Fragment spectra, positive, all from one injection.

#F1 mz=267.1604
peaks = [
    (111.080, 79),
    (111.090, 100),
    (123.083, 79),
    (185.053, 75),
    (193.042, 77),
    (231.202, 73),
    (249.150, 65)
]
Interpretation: Best ion formula, uncertain: C15H23O4+. The call may need more than this one scan. Retention time: 1.2 min.

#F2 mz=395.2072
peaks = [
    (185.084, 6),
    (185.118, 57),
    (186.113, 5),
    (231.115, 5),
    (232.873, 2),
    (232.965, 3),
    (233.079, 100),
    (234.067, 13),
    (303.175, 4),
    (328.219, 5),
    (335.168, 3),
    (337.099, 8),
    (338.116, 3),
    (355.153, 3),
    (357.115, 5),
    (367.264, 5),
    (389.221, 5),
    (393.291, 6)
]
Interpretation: Best ion formula, uncertain: C19H32NaO7+. Another ion of the same compound would help confirm this. Retention time: 2.9 min.

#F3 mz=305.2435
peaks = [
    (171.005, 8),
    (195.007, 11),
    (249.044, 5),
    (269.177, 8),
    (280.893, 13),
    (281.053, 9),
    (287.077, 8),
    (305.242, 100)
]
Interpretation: Best ion formula, uncertain: C18H34NaO2+. Another ion of the same compound would help confirm this. Retention time: 3.4 min.

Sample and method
Instrument: maXis
Run type: blank
Method: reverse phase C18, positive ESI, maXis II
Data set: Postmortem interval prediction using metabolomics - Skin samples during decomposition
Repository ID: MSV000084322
